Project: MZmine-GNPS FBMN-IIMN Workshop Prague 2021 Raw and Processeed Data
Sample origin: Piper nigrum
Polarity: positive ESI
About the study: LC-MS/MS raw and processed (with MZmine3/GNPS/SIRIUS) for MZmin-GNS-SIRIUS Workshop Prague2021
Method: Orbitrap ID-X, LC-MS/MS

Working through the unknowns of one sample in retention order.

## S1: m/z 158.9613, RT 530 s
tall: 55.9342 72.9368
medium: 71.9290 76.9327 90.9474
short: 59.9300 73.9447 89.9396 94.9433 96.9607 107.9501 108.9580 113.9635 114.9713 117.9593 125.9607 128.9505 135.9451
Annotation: Reads as inorganic or metal-containing ion.

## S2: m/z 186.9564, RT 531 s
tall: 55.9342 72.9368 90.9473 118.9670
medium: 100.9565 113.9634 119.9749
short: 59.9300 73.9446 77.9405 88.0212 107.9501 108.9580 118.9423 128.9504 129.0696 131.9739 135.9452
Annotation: Reads as inorganic or metal-containing ion.

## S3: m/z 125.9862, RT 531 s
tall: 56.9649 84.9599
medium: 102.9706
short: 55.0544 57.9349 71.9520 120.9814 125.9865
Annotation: Likely calcium adduct ion: CaC3H4NO2+.

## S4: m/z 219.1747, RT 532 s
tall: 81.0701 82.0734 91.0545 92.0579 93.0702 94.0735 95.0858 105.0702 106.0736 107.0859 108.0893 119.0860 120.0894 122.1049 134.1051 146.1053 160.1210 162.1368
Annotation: Main product ions: 105.0702 C8H9+, 93.0702 C7H9+, 81.0701 C6H9+. Composition C15H23O+; not identified further. Some main peaks are unassigned, so the spectrum may be mixed.

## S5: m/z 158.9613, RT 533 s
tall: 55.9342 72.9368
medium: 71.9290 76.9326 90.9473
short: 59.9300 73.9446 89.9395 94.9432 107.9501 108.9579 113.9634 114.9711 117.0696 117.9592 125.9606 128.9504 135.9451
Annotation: Reads as inorganic or metal-containing ion.

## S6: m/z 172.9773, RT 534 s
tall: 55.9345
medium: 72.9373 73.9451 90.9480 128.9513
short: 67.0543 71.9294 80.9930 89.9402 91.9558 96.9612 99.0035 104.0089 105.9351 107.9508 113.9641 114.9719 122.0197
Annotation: Reads as inorganic or metal-containing ion.

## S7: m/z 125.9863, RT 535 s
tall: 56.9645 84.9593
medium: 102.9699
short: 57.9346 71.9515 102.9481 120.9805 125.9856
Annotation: Likely calcium adduct ion: CaC3H4NO2+.

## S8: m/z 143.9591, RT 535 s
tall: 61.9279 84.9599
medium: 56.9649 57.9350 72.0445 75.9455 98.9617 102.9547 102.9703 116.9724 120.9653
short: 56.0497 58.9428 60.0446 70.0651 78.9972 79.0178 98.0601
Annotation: Reads as inorganic or metal-containing ion.

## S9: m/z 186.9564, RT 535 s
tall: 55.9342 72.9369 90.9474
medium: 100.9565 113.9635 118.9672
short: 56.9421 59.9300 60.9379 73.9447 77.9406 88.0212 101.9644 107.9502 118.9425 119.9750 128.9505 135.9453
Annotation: Reads as inorganic or metal-containing ion.

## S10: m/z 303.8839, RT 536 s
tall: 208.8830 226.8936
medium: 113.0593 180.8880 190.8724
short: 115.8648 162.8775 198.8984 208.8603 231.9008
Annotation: Reads as inorganic or metal-containing ion.

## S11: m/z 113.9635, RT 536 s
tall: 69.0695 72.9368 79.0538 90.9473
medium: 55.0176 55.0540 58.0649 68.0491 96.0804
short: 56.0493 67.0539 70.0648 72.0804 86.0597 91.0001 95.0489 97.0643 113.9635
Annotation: No annotation.

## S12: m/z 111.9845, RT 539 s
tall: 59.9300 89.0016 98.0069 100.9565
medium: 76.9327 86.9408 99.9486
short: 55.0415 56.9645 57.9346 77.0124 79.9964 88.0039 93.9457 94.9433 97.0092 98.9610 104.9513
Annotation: Reads as inorganic or metal-containing ion.

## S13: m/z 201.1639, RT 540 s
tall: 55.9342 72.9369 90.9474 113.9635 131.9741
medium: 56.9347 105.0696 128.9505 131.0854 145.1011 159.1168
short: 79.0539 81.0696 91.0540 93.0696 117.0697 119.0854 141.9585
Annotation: Best ion formula, uncertain: C15H21+. Some main peaks are unassigned, so the spectrum may be mixed.

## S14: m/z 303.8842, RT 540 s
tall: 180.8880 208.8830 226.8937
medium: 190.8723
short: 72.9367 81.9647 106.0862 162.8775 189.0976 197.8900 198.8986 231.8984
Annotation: Reads as inorganic or metal-containing ion.

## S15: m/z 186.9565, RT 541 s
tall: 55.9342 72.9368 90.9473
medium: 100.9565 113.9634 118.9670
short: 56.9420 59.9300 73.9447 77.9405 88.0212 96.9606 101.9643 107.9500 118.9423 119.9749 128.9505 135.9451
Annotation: Reads as inorganic or metal-containing ion.

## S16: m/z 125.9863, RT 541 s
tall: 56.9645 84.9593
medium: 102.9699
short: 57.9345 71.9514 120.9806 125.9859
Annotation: Likely calcium adduct ion: CaC3H4NO2+.

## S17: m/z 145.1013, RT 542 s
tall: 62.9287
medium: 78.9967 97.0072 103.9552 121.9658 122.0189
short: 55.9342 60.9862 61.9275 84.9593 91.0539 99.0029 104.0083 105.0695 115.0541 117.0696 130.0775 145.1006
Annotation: Best ion formula, uncertain: C11H13+. Possibly formed in the source. Some main peaks are unassigned, so the spectrum may be mixed.

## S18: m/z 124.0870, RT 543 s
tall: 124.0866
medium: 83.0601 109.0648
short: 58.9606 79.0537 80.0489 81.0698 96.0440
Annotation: Main product ions: 83.0601 C4H7N2+, 80.0489 C5H6N+. Composition C6H10N3+; not identified further.

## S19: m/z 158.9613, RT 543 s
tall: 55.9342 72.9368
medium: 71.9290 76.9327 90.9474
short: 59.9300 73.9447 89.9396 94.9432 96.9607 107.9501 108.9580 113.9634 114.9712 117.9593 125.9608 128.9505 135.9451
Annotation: Reads as inorganic or metal-containing ion.

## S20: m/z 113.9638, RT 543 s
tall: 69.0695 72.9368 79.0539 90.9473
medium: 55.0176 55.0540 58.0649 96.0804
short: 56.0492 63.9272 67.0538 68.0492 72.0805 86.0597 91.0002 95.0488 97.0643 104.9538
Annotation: Not annotated.

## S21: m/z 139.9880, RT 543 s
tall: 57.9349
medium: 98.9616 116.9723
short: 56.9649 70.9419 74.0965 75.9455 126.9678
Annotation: Reads as inorganic or metal-containing ion.

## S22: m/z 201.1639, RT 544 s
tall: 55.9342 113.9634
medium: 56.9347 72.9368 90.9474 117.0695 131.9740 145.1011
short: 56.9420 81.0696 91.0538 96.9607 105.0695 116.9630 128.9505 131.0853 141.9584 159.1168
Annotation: Assigned ions: 159.1168 C12H15+, 145.1011 C11H13+, 131.0853 C10H11+, 117.0695 C9H9+, 105.0695 C8H9+, 81.0696 C6H9+. Best ion formula, uncertain: C15H21+. Some main peaks are unassigned, so the spectrum may be mixed.

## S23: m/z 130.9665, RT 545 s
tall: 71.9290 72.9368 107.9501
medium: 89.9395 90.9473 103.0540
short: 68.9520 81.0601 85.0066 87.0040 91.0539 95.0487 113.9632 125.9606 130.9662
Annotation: Reads as inorganic or metal-containing ion.

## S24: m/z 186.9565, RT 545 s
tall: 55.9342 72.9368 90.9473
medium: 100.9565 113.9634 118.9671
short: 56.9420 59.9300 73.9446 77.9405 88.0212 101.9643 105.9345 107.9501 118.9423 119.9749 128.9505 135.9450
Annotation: Reads as inorganic or metal-containing ion.

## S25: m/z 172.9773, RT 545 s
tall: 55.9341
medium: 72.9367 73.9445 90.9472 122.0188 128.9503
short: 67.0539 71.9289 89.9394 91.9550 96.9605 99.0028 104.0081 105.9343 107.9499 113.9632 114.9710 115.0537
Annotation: Reads as inorganic or metal-containing ion.
